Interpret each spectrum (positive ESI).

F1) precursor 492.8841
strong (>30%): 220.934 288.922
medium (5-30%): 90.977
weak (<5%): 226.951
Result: Reads as inorganic or metal-containing ion. It comes off at 108 s.

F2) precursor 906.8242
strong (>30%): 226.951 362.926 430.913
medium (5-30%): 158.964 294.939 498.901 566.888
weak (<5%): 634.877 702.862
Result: Probably not a sample metabolite as such: salt cluster ion, C13H13O26Na14+. It comes off at 108 s.

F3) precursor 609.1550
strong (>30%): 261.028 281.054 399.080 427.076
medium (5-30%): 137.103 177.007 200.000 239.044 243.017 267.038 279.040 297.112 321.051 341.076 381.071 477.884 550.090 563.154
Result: Candidate ion formulas, none certain: C26H29N2O15+ (score 0.12, explains 82%). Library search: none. It comes off at 112 s.

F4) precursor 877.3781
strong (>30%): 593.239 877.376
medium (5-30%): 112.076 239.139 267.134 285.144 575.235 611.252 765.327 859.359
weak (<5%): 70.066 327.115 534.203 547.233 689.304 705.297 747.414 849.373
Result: By mass alone: 112.076 C6H10NO+, 70.066 C4H8N+. No formula scored well. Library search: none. It comes off at 271 s.

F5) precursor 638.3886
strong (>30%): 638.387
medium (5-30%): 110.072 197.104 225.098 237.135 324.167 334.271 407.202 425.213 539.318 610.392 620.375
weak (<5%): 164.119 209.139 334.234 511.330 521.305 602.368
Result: Losses from the precursor: CO to 610.392, 2 H2O to 602.368. Candidate ion formulas, none certain: C29H56N3O12+ (score 0.13, explains 92%). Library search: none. It comes off at 284 s.

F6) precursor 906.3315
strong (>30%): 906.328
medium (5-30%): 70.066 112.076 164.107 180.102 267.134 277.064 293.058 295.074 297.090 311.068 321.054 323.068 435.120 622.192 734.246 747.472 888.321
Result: Losses from the precursor: H2O to 888.321. By mass alone: 112.076 C6H10NO+, 70.066 C4H8N+. No formula scored well. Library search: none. It comes off at 287 s.

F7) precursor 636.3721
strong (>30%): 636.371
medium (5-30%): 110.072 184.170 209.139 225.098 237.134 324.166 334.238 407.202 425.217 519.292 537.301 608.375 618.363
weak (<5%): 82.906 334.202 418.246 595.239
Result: Losses from the precursor: H2O to 618.363. Candidate ion formulas, none certain: C29H54N3O12+ (score 0.12, explains 84%). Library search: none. It comes off at 289 s.

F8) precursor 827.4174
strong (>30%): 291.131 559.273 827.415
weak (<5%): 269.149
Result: Ion formula probably C46H59N4O10+. Another ion of the same compound would help confirm this. It comes off at 296 s.
Assigned peaks: m/z 269.149 C13H21N2O4+; m/z 291.131 C10H19N4O6+; m/z 559.273 C35H35N4O3+; m/z 827.415 C46H59N4O10+ precursor

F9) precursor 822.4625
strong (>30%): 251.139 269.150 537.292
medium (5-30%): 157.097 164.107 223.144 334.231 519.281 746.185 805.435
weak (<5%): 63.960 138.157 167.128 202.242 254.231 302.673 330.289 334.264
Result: Ion formula probably C41H69NNaO14+. Another ion of the same compound would help confirm this. It comes off at 296 s.

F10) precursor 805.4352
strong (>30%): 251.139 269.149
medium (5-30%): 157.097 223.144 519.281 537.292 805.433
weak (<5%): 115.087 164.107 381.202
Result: Ion formula probably C41H66NaO14+. Another ion of the same compound would help confirm this. It comes off at 296 s.

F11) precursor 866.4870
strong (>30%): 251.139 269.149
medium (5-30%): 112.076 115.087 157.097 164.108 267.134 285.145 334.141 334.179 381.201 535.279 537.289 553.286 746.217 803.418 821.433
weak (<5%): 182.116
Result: Losses from the precursor: C2H7N to 821.433. By mass alone: 164.108 C10H14NO+, 115.087 C5H11N2O+, 112.076 C6H10NO+. No formula scored well. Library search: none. It comes off at 300 s.

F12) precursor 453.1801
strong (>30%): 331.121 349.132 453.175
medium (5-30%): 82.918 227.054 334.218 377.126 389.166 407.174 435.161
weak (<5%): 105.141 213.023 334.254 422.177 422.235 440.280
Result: Losses from the precursor: CH2O2 to 407.174, CH2O2 + H2O to 389.166. No formula scored well. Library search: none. It comes off at 301 s.

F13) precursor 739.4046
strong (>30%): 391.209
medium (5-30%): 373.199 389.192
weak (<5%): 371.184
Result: Candidate ion formulas, none certain: C35H64O14P+ (score 0.16, explains 92%). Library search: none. It comes off at 302 s.

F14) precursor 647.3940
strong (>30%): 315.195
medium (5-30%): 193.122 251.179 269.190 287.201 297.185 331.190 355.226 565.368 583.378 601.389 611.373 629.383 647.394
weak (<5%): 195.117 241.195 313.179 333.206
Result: Ion formula probably C40H55O7+. It comes off at 303 s.
Assigned peaks: m/z 193.122 C12H17O2+; m/z 195.117 C15H15+; m/z 241.195 C18H25+; m/z 251.179 C19H23+; m/z 269.190 C19H25O+; m/z 287.201 C19H27O2+; m/z 297.185 C20H25O2+; m/z 313.179 C20H25O3+; m/z 315.195 C20H27O3+; m/z 331.190 C20H27O4+; m/z 333.206 C20H29O4+; m/z 355.226 C23H31O3+; m/z 565.368 C39H49O3+; m/z 583.378 C39H51O4+; m/z 601.389 C39H53O5+; m/z 611.373 C40H51O5+; m/z 629.383 C40H53O6+; m/z 647.394 C40H55O7+ precursor

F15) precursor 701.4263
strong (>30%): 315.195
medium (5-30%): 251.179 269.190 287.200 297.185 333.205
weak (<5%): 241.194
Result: Ion formula probably C40H61O10+. It comes off at 303 s.
Assigned peaks: m/z 251.179 C19H23+; m/z 269.190 C19H25O+; m/z 287.200 C19H27O2+; m/z 297.185 C20H25O2+; m/z 315.195 C20H27O3+; m/z 333.205 C20H29O4+

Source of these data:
Source: Pinus strobus
Mass spectrometer: Orbitrap Fusion
Study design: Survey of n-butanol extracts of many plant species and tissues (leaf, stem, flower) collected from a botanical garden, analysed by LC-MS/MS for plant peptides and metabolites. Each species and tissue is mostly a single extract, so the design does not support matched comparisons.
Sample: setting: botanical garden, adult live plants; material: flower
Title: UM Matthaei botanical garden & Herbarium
